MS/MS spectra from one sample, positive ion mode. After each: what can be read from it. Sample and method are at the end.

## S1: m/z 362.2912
strong (>30%): 173.1176 [C9H17O3+] 155.1069 [C9H15O2+] 277.2167 [C18H29O2+ loss of CH11NO3] 187.1331 [C10H19O3+] 109.1014 [C8H13+] 195.1383 [C12H19O2+] 149.1329 [C11H17+] 125.0963 [C8H13O+] 81.0702 [C6H9+] 203.1278 [C10H19O4+] 97.1015 [C7H13+] 107.0857 [C8H11+] 309.2425 [C19H33O3+ loss of 2 H2O + NH3] 93.0702 [C7H9+]
medium (5-30%): 135.1168 [C10H15+] 227.1648 95.0857 [C7H11+] 159.1172 [C12H15+] 99.0806 [C6H11O+] 83.0859 [C6H11+] 259.2055 [C18H27O+] 177.1281 [C12H17O+] 133.1016 [C10H13+] 121.1015 [C9H13+] 119.0859 [C9H11+] 79.0546 [C6H7+] 291.2313 [C19H31O2+ loss of H9NO3] 135.0806 [C9H11O+]
Assignment: Ion C19H40NO5+, likely [M+NH4]+ of C19H36O5; structure open. Class: Fatty Acyls. Elutes at 271 s.

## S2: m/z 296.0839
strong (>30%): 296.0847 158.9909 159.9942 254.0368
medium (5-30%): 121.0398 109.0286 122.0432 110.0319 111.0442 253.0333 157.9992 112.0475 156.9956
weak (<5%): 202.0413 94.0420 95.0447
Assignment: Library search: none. No formula scored well. Mass differences fit C3H6 to 254.0368. Low-mass fragments fit 111.0442 C6H7O2+, 109.0286 C6H5O2+. Elutes at 267 s.

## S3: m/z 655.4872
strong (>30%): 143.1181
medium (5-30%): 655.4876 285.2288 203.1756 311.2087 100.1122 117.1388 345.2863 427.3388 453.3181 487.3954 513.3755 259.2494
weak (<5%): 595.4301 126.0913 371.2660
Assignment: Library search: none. No formula scored well. Low-mass fragments fit 143.1181 C7H15N2O+, 117.1388 C6H17N2+, 100.1122 C6H14N+. Elutes at 274 s.

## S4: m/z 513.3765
strong (>30%): 143.1181 [C7H15N2O+] 285.2289 [C14H29N4O2+]
medium (5-30%): 203.1757 [C10H23N2O2+] 311.2081 [C15H27N4O3+] 513.3765 [precursor] 100.1122 [C6H14N+] 453.3189 [C22H41N6O4+ loss of C3H8O] 117.1388 [C6H17N2+] 345.2866 [C17H37N4O3+] 371.2659 [C18H35N4O4+]
weak (<5%): 126.0915 427.3393
Assignment: Ion formula probably C25H49N6O5+. Another ion of the same compound would help confirm this. Elutes at 268 s.

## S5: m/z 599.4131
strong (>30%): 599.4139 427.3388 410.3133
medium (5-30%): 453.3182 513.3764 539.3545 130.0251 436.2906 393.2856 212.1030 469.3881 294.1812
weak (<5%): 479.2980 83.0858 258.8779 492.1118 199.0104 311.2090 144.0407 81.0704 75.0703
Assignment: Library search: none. No formula scored well. Low-mass fragments fit 83.0858 C6H11+. Elutes at 250 s.

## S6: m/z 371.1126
strong (>30%): 149.0236 [C8H5O3+] 135.0442 [C8H7O2+]
medium (5-30%): 81.0338 [C5H5O+] 203.0706 [C12H11O3+] 323.0915 [C19H15O5+ loss of CH4O2] 201.0547 [C12H9O3+] 157.0649 [C11H9O+] 187.0753 [C12H11O2+] 335.0934 317.0829 353.1020 [C20H17O6+ loss of H2O] 282.0536 305.0818 [C19H13O4+ loss of CH6O3] 189.0556 [C11H9O3+] 231.0666
weak (<5%): 293.0822 [C18H13O4+ loss of C2H6O3] 311.2174 129.0704 [C10H9+] 163.0396 [C9H7O3+] 353.2491 173.0611 88.0763 151.0391 277.0867 213.0556 265.0866 259.0762 307.0984
Assignment: [M+H]+ of C20H18O7; a weak lead is OC1OCC2C(c3ccc4c(c3)OCO4)OC(c3ccc4c(c3)OCO4)C12 or something close to it. Class: Furanoid lignans. Elutes at 250 s.
Chance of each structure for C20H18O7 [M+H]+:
  Sesaminone, O=C(c1ccc2c(c1)OCO2)C1COC(c2ccc3c(c2)OCO3)C1CO 0.15
  4-Hydroxysesamin, OC1OC(c2ccc3c(c2)OCO3)C2COC(c3ccc4c(c3)OCO4)C12 0.09
  paulownin, OC12COC(c3ccc4c(c3)OCO4)C1COC2c1ccc2c(c1)OCO2 0.07
  OC1OCC2C(c3ccc4c(c3)OCO4)OC(c3ccc4c(c3)OCO4)C12 0.03
  OC1(c2ccc3c(c2)OCO3)OCC2C(c3ccc4c(c3)OCO4)OCC21 (in silico) 0.03
  not listed 0.63

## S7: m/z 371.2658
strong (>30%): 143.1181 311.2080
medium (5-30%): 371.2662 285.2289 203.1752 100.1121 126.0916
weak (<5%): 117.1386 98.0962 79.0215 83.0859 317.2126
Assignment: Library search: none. Ranked ion formulas (unconfirmed): C18H35N4O4+ (score 0.70, explains 74%). The first would be C18H34N4O4 as [M+H]+. If C18H35N4O4+: fragments: 311.2080 C15H27N4O3+, 285.2289 C14H29N4O2+, 203.1752 C10H23N2O2+, 143.1181 C7H15N2O+, 126.0916 C7H12NO+, 100.1121 C6H14N+. Elutes at 273 s.

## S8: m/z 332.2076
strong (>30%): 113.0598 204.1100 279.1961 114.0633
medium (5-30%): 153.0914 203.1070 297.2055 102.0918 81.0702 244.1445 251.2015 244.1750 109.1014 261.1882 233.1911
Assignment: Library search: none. No formula scored well. Low-mass fragments fit 113.0598 C6H9O2+, 109.1014 C8H13+, 102.0918 C5H12NO+, 81.0702 C6H9+. Elutes at 261 s.

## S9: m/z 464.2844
strong (>30%): 429.2490 [C22H37O8+ loss of H2O + NH3] 241.1437 [C13H21O4+] 227.1282 [C12H19O4+] 229.1444 [C12H21O4+] 411.2383 [C22H35O7+ loss of 2 H2O + NH3] 259.1541 [C13H23O5+]
medium (5-30%): 203.1275 [C10H19O4+] 129.0548 [C6H9O3+] 125.0963 [C8H13O+] 245.1387 [C12H21O5+] 97.1014 [C7H13+] 111.0442 [C6H7O2+] 189.1126 [C9H17O4+] 139.1117 [C9H15O+] 211.1327 [C12H19O3+] 83.0859 [C6H11+] 121.1016 [C9H13+] 147.0655 [C6H11O4+] 101.0598 [C5H9O2+] 185.1177 [C10H17O3+] 171.1022 [C9H15O3+] 201.1118 [C10H17O4+] 81.0702 [C6H9+] 357.1924 107.0856 [C8H11+] 339.1808 184.0739 153.0911 [C9H13O2+]
Assignment: Ion formula probably C22H42NO9+. Elutes at 258 s.

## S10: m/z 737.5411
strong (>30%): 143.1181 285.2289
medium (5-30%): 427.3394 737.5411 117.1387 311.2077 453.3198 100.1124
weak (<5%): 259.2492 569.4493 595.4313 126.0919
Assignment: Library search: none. No formula scored well. Low-mass fragments fit 143.1181 C7H15N2O+, 117.1387 C6H17N2+, 100.1124 C6H14N+. Elutes at 261 s.

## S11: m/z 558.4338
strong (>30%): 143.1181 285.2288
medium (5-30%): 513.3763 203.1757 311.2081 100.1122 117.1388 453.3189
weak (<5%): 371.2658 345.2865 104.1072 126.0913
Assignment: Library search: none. No formula scored well. Mass differences fit C2H7N to 513.3763. Low-mass fragments fit 143.1181 C7H15N2O+, 117.1388 C6H17N2+, 100.1122 C6H14N+. Elutes at 264 s.

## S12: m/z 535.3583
strong (>30%): 535.3582 [precursor] 307.2107 [C14H28N4NaO2+]
medium (5-30%): 333.1900 449.3214 [C21H42N6NaO3+ loss of C4H6O2]
weak (<5%): 393.2478 [C18H34N4NaO4+]
Assignment: Ion C25H48N6NaO5+, likely [M+Na]+ of C25H48N6O5; structure open. Elutes at 262 s.
Chance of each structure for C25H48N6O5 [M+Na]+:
  CC(C)OC(=O)NCCCCCCNC(=O)NCCCCCCNC(=O)NCCCCCCN=C=O (in silico) 0.14
  not listed 0.86

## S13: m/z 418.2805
strong (>30%): 383.2435 [C21H35O6+ loss of H2O + NH3] 365.2329 [C21H33O5+ loss of 2 H2O + NH3] 291.1958 [C18H27O3+]
medium (5-30%): 273.1853 [C18H25O2+] 121.1014 [C9H13+] 263.2012 135.1171 [C10H15+] 255.1746 [C18H23O+] 81.0702 [C6H9+] 93.0701 [C7H9+] 95.0857 [C7H11+] 133.1013 [C10H13+] 107.0858 [C8H11+] 245.1908 227.1799 [C17H23+] 309.2065 [C18H29O4+] 147.1169 [C11H15+] 175.1120 [C12H15O+] 131.0858 [C10H11+] 79.0546 [C6H7+] 145.1014 [C11H13+] 163.1118 [C11H15O+] 119.0858 [C9H11+]
weak (<5%): 109.1014 [C8H13+] 161.0964 [C11H13O+] 159.1168 [C12H15+] 149.1326 171.1177
Assignment: A weak lead: MG 18:3;O3, C21H36O7, [M+NH4]+. Elutes at 252 s.

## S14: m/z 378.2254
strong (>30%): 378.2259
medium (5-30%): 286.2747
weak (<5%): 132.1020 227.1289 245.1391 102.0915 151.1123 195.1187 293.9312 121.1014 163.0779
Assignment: Ion formula C19H33NNaO5+; adduct and structure open. Another ion of the same compound would help confirm this. Elutes at 251 s.

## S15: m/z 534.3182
strong (>30%): 184.0737 [C5H15NO4P+] 104.1072 [C5H14NO+]
medium (5-30%): 534.3198 [precursor] 86.0967 [C5H12N+] 125.0001 [C2H6O4P+] 516.3087 [C26H47NO7P+ loss of H2O]
Assignment: Likely the lipid PC 18:2 (C26H48NO8P, [M+H]+). Elutes at 270 s.

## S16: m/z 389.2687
strong (>30%): 389.2697 [precursor] 353.2477 [C24H33O2+ loss of 2 H2O] 371.2588 [C24H35O3+ loss of H2O] 335.2374 [C24H31O+ loss of 3 H2O]
medium (5-30%): 159.1172 [C12H15+] 147.1173 [C11H15+] 95.0857 [C7H11+] 157.1015 [C12H13+] 145.1015 [C11H13+] 175.1120 [C12H15O+] 81.0700 [C6H9+] 135.1165 [C10H15+] 105.0701 [C8H9+] 107.0854 [C8H11+] 177.1273 [C12H17O+] 133.1013 [C10H13+] 317.2273 [C24H29+ loss of H8O4] 171.1170 [C13H15+] 161.1325 [C12H17+] 197.1327 [C15H17+] 173.1331 [C13H17+] 121.1013 [C9H13+] 211.1484 [C16H19+] 93.0701 [C7H9+] 119.0858 [C9H11+] 109.1014 [C8H13+] 199.1479 [C15H19+] 131.0857 [C10H11+]
Assignment: Likely CC(CCC(=O)O)C1CCC2C3C(O)C(O)C4CC(O)CCC4(C)C3CC(O)C12C or a close isomer (C24H40O6, [M+H-2H2O]+). Elutes at 263 s.
Chance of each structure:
  3beta,7alpha,12alpha-Trihydroxychol-5-en-24-oic Acid, CC(CCC(=O)O)C1CCC2C3C(O)C=C4CC(O)CCC4(C)C3CC(O)C12C as [M+H-H2O]+ 0.11
  CC(CCC(=O)O)C1CCC2C3C(O)C(O)C4CC(O)CCC4(C)C3CC(O)C12C as [M+H-2H2O]+ 0.05
  CC(CCC(=O)O)C1CCC2C3C(=O)C(O)C4CC(O)CCC4(C)C3CCC12C as [M+H-H2O]+ 0.04
  not listed 0.80

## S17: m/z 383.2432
strong (>30%): 383.2437 [precursor] 291.1961 [C18H27O3+ loss of C3H8O3] 121.1013 [C9H13+] 263.2017 [C17H27O2+] 135.1165 [C10H15+] 273.1843 [C18H25O2+] 81.0702 [C6H9+]
medium (5-30%): 93.0702 [C7H9+] 95.0859 [C7H11+] 107.0857 [C8H11+] 315.1094 133.1014 [C10H13+] 227.1802 245.1902 [C17H25O+] 79.0547 [C6H7+] 145.1018 [C11H13+] 119.0857 [C9H11+] 147.1173 [C11H15+] 175.1124 [C12H15O+] 365.2344 255.1758 105.0702 [C8H9+] 109.1011 [C8H13+] 91.0546 [C7H7+] 185.1322 [C14H17+] 131.0858 [C10H11+] 163.1112 [C11H15O+] 237.1634 [C18H21+]
Assignment: Ion formula probably C21H35O6+. Elutes at 253 s.

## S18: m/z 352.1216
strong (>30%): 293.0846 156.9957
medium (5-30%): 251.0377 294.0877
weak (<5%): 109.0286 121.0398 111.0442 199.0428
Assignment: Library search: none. Ranked ion formulas (unconfirmed): C17H22NO5S+ (score 0.49, explains 77%); C19H19N3O2P+ (score 0.09, explains 83%). Elutes at 267 s.

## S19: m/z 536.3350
strong (>30%): 184.0736 [C5H15NO4P+] 104.1071 [C5H14NO+] 518.3250 [C26H49NO7P+ loss of H2O]
medium (5-30%): 86.0967 [C5H12N+] 500.3147 [C26H47NO6P+ loss of 2 H2O] 125.0000 [C2H6O4P+]
Assignment: A weak lead: LPC 18:2;O, C26H50NO8P, [M+H]+. Elutes at 259 s.

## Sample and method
Sample origin: Mus musculus
Acquired on: Q Exactive
Material: feces
Project: IHCair BSH mouse fecal QE
